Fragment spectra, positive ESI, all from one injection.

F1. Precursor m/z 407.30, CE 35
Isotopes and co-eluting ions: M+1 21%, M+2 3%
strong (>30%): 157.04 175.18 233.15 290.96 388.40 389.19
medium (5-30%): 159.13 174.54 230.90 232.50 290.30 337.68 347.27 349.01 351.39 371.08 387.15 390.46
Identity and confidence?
Tentative composition C21H43O7+. The call may need more than this one scan. tR 58.9 min.

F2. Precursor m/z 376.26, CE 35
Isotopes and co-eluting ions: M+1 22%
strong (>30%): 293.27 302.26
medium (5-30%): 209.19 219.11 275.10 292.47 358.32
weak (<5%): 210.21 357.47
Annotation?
Tentative composition C21H34N3O3+. The call may need more than this one scan. tR 58.8 min.

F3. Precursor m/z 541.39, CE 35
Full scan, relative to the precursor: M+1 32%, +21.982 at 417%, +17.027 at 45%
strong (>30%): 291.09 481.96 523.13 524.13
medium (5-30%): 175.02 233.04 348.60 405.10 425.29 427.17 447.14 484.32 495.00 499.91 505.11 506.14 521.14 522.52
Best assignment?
Tentative composition C27H57O10+. The call may need more than this one scan. tR 56.4 min.

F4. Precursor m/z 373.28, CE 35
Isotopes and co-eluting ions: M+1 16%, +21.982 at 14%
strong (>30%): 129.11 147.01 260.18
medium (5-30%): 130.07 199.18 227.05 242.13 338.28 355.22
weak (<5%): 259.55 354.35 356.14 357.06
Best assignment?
Tentative composition C18H37N4O4+. The call may need more than this one scan. tR 17.1 min.

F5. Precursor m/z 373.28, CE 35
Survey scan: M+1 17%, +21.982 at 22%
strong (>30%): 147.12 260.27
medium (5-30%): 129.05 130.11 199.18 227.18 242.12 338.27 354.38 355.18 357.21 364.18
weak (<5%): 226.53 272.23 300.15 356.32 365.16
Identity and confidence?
Tentative composition C18H37N4O4+. The call may need more than this one scan. Confidence 0.68. tR 15.8 min.

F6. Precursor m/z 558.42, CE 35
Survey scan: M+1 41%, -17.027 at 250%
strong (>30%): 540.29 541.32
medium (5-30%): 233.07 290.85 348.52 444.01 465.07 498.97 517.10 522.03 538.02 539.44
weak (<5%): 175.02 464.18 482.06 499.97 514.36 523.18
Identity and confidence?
Tentative composition C27H60NO10+. The call may need more than this one scan. tR 56.5 min.

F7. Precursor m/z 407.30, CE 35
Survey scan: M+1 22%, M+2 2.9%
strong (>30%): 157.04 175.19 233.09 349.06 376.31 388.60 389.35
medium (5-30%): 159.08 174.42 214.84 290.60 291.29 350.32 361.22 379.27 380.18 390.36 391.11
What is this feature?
Tentative composition C21H43O7+. The call may need more than this one scan. tR 58.7 min.

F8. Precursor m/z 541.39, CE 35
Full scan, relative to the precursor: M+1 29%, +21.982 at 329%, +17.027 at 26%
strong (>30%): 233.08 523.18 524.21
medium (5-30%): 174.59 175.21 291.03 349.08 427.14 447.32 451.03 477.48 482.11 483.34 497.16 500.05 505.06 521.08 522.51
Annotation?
Tentative composition C27H57O10+. The call may need more than this one scan. tR 57.7 min.

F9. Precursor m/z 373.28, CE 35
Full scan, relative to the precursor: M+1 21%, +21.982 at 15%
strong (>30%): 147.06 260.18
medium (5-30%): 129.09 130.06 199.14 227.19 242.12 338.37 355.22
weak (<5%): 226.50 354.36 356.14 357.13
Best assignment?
Tentative composition C18H37N4O4+. The call may need more than this one scan. tR 17.0 min.

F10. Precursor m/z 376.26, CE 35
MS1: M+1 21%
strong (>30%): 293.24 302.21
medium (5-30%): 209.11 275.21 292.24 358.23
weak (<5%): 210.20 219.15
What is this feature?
Tentative composition C21H34N3O3+. The call may need more than this one scan. Confidence 0.76. tR 58.7 min.
Ranked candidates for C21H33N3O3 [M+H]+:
0.32 CC(C)(C)C(=O)Nc1cc(NC(=O)C(C)(C)C)cc(NC(=O)C(C)(C)C)c1
0.07 CC(C)CC(=O)N1CCC(Oc2nc(C(C)C)nc3c2CCOCC3)CC1
0.03 N-[3,5-bis(2-methylbutanoylamino)phenyl]-2-methylbutanamide, CCC(C)C(=O)Nc1cc(NC(=O)C(C)CC)cc(NC(=O)C(C)CC)c1
0.58 something else

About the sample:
Organism or sample type: Homo sapiens
Instrument: Thermo LTQ XL
Preparation in this study: Sweat pooled, frozen, lyophilized; SDS-PAGE in 2 gels (175 ug peptides or 2 ug protein), slices excised, in-gel digested, reversed-phase nanoLC-MS/MS (Easy-Spray PepMap) on LTQ XL.
Sample: fraction: gel slice P; method: gel loaded with 2ug_Protein; material: sweat; treatment: exercise on treadmill; chromatography: Reversed phase; Easy-Spray PepMap 50µm x 150µm, 100Å, 2µm
Title: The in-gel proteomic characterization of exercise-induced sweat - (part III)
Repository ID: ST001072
